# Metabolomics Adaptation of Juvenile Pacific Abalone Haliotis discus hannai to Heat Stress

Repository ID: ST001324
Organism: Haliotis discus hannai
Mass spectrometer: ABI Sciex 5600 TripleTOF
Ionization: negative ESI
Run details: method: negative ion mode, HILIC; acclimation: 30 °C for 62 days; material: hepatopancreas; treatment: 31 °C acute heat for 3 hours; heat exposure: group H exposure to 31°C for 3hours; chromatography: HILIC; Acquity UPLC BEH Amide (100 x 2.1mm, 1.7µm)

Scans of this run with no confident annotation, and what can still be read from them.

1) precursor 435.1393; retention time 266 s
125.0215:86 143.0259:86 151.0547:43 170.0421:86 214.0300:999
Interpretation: Ranked ion formulas (unconfirmed): C21H27N2O4S2- (83% of fragment height). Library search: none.

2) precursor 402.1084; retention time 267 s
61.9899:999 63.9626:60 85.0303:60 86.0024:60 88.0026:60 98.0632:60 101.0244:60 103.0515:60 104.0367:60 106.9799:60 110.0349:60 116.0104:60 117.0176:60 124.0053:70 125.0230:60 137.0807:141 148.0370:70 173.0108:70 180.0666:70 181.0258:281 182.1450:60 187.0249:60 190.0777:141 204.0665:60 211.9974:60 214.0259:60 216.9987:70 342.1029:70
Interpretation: Fragments with one fitting formula: 98.0632 C5H8NO-, 85.0303 C4H5O2-. Formula: undetermined. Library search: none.

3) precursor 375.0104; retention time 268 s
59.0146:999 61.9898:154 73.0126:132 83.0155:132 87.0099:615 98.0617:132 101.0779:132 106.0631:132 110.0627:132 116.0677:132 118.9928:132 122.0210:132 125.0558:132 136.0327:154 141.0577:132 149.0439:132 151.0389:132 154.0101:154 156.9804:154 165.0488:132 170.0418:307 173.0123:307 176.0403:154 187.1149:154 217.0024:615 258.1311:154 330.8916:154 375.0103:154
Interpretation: Fragments with one fitting formula: 87.0099 C3H3O3-, 83.0155 C4H3O2-, 59.0146 C2H3O2-. Ranked ion formulas (unconfirmed): C12H11N2O10S- (76% of fragment height); C16H11N2O5S2- (76% of fragment height). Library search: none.

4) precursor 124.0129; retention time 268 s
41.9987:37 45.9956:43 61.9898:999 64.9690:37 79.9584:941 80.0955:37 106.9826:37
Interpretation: Likely inorganic or metal-containing ion. This scan alone may not settle the call. Confidence 0.78.

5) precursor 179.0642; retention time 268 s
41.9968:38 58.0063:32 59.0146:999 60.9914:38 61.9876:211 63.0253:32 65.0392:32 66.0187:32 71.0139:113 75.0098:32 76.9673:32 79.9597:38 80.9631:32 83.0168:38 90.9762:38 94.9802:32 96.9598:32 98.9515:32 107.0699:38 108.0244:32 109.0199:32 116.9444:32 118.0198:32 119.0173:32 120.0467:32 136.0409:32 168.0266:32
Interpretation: Formula: undetermined. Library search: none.

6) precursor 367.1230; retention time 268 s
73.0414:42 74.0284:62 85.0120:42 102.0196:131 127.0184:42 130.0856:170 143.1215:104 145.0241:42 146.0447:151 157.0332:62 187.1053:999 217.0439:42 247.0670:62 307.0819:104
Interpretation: Fragments with one fitting formula: 143.1215 C7H15N2O-, 102.0196 C3H4NO3-. Formula: undetermined. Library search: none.

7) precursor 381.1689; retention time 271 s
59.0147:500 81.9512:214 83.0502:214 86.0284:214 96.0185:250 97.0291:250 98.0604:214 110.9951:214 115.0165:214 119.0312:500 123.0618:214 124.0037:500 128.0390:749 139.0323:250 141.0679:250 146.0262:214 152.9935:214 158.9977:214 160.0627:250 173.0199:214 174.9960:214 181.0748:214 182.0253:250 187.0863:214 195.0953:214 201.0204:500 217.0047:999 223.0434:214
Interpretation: Fragments with one fitting formula: 59.0147 C2H3O2-. Ranked ion formulas (unconfirmed): C15H29N2O7S- (77% of fragment height). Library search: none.

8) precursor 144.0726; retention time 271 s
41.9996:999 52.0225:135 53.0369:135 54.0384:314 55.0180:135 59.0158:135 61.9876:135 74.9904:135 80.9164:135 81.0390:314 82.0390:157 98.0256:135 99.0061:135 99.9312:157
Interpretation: Formula: undetermined. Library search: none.
